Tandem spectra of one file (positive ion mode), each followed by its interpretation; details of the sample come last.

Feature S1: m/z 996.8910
613.5261 22
661.6180 56
673.6089 66
675.6272 42 C44H83O4+
687.6262 51 C45H83O4+
697.6060 25
914.8217 249 C58H108NO6+
979.8687 44 C64H115O6+
989.8458 60
996.8928 999 precursor
-> Tentative composition C64H118NO6+. Elutes at 11.2 min.

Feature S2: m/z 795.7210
496.4470 100
521.4579 111 C33H61O4+
521.4831 78
522.4594 214
523.4714 167 C33H63O4+
524.4720 240 C32H62NO4+
549.4895 145 C35H65O4+
550.4907 289
578.5259 137
795.7242 999 precursor
-> Tentative composition C48H95N2O6+. Elutes at 11.3 min.

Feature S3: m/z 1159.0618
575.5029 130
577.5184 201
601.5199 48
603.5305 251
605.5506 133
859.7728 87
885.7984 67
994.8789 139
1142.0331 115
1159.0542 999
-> Ion formula C73H140NO8+; adduct and structure open. Elutes at 11.6 min.

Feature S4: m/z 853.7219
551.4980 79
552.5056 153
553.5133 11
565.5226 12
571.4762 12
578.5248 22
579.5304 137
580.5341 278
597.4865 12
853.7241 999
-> Tentative composition C53H98NaO6+. Another ion of the same compound would help confirm this. Elutes at 11.9 min.

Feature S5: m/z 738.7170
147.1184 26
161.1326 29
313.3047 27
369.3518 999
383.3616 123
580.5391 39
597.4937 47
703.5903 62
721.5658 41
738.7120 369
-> Ranked ion formulas (unconfirmed): C50H92NO2+ (41% of fragment height). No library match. Elutes at 11.9 min.

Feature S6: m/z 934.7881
577.5173 33 C37H69O4+
605.5523 39 C39H73O4+
607.5632 17
633.5840 71 C41H77O4+
635.6160 110 C45H79O+
661.6406 180
663.6285 18 C43H83O4+
917.8743 24
917.9122 17
934.7927 999 precursor
-> Tentative composition C60H104NO6+. Elutes at 12.0 min.

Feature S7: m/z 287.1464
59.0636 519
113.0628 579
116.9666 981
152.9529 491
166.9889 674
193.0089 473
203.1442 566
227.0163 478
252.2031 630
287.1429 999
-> No confident formula. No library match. Elutes at 12.2 min.

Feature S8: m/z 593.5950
309.3269 167 C20H41N2+
310.3106 491 C20H40NO+
327.3380 194 C20H43N2O+
593.5979 999 precursor
-> Tentatively CCCCCCCCCCCCCCCCCC(=O)NCCNC(=O)CCCCCCCCCCCCCCCCC or a related isomer (C38H76N2O2, [M+H]+). Likely class: Fatty Acyls. Elutes at 12.5 min.
Chance of each structure for C38H76N2O2 [M+H]+: 44% CCCCCCCCCCCCCCCCCC(=O)NCCNC(=O)CCCCCCCCCCCCCCCCC; 56% none of these

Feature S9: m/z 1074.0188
661.6087 61 C38H81N2O6+
662.6151 78
688.6330 31
689.6418 55
690.6484 102
773.7464 23 C50H97N2O3+
774.7397 47 C50H96NO4+
800.7542 81 C52H98NO4+
879.7427 108
1074.0216 999 precursor
-> Tentative composition C68H133N2O6+. Another ion of the same compound would help confirm this. Elutes at 12.5 min.

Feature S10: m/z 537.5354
195.0357 45
238.9996 51
254.2484 92 C16H32NO+
259.0661 45
281.2952 122 C18H37N2+
282.0499 39
282.2794 460 C18H36NO+
299.3069 126 C18H39N2O+
310.3114 94 C20H40NO+
537.5344 999 precursor
-> C34H69N2O2+; most likely C34H68N2O2 as [M+H]+. No structure assigned. Elutes at 12.5 min.
Chance of each structure for C34H68N2O2 [M+H]+: 30% N-[2-(hexadecanoylamino)ethyl]hexadecanamide, CCCCCCCCCCCCCCCC(=O)NCCNC(=O)CCCCCCCCCCCCCCC; 4% CCCCCCCCCCCCCCCCCC(=O)NCCNC(=O)CCCCCCCCCCCCC (in silico); 66% none of these

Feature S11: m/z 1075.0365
661.6109 104 C43H81O4+
663.6271 20 C43H83O4+
689.6431 263 C45H85O4+
691.6574 22 C45H87O4+
717.6736 30 C47H89O4+
775.7522 117 C51H99O4+
801.7697 35 C53H101O4+
803.7820 43 C53H103O4+
880.7431 52
1075.0320 999 precursor
-> Tentative composition C69H136NO6+. Elutes at 13.2 min.

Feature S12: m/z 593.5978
195.0367 21
217.0159 9
282.2784 10
309.3268 142 C20H41N2+
310.3110 395 C20H40NO+
327.3384 180 C20H43N2O+
357.2601 11
575.5828 13
593.5972 999 precursor
-> Tentatively CCCCCCCCCCCCCCCCCC(=O)NCCNC(=O)CCCCCCCCCCCCCCCCC or a related isomer (C38H76N2O2, [M+H]+). Elutes at 13.8 min.
Chance of each structure for C38H76N2O2 [M+H]+: 43% CCCCCCCCCCCCCCCCCC(=O)NCCNC(=O)CCCCCCCCCCCCCCCCC; 57% none of these

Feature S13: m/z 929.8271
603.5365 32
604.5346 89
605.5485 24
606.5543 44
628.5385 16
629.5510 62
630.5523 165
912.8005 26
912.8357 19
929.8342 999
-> Neutral losses: NH3 to 912.8005. No confident formula. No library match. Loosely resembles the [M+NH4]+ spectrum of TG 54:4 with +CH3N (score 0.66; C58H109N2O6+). Elutes at 14.4 min.

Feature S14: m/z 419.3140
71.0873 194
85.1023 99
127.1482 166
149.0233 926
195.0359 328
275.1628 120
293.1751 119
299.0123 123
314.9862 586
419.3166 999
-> Likely Diisononyl phthalate, CC(C)CCCCCCOC(=O)c1ccccc1C(=O)OCCCCCCC(C)C or a close isomer (C26H42O4, [M+H]+). Elutes at 15.1 min.

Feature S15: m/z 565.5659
195.0361 150
281.2957 83 C18H37N2+
282.2794 275 C18H36NO+
299.3055 86 C18H39N2O+
309.3264 98 C20H41N2+
310.3105 310 C20H40NO+
327.3366 91 C20H43N2O+
329.0076 63
371.0543 402
565.5669 999 precursor
-> Tentative composition C36H73N2O2+. This spectrum alone may not be enough to confirm it. Elutes at 15.3 min.
Chance of each structure for C36H72N2O2 [M+H]+: 11% N-[2-(hexadecanoylamino)ethyl]octadecanamide, CCCCCCCCCCCCCCCCCC(=O)NCCNC(=O)CCCCCCCCCCCCCCC; 5% CCCCCCCCCCCCCCCC(=O)NCCN(CC)C(=O)CCCCCCCCCCCCCCC (in silico); 84% none of these

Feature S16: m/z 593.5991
195.0363 15
309.3278 183 C20H41N2+
310.3118 454 C20H40NO+
327.3382 185 C20H43N2O+
575.5853 17
593.5991 999 precursor
-> Tentatively CCCCCCCCCCCCCCCCCC(=O)NCCNC(=O)CCCCCCCCCCCCCCCCC or a related isomer (C38H76N2O2, [M+H]+). Likely class: Fatty Acyls. Elutes at 15.4 min.
Chance of each structure for C38H76N2O2 [M+H]+: 44% CCCCCCCCCCCCCCCCCC(=O)NCCNC(=O)CCCCCCCCCCCCCCCCC; 56% none of these

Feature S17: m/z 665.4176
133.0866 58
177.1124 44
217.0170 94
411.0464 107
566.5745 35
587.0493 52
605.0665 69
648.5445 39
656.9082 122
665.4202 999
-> No confident formula. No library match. Elutes at 15.8 min.

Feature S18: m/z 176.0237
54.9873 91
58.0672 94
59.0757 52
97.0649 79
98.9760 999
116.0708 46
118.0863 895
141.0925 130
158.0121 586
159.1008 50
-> No confident formula. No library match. Elutes at 16.6 min.

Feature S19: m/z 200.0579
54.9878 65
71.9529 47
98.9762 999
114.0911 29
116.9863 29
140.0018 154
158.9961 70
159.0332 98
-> Reads as calcium adduct ion (CaC7H14NO3+). Elutes at 16.8 min.

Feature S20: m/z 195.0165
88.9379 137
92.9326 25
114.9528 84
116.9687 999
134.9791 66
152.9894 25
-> Reads as inorganic or metal-containing ion. Elutes at 17.5 min.

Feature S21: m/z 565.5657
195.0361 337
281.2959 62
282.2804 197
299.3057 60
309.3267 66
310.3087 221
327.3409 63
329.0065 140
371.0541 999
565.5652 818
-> Tentative composition C36H73N2O2+. This spectrum alone may not be enough to confirm it. Much of the strong signal is not assigned to this ion. Elutes at 17.7 min.

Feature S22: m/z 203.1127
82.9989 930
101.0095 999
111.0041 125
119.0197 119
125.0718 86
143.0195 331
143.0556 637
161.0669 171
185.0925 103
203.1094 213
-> Neutral losses: C3H6 to 161.0669. No confident formula. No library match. Elutes at 18.5 min.

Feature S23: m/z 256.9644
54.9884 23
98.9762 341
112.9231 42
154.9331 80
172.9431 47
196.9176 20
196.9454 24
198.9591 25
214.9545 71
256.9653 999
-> Reads as inorganic or metal-containing ion. Elutes at 18.8 min.

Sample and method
Species: Homo sapiens
This injection: method: positive mode QTOF; strain: Huh-7; material: cultured liver cells
Title: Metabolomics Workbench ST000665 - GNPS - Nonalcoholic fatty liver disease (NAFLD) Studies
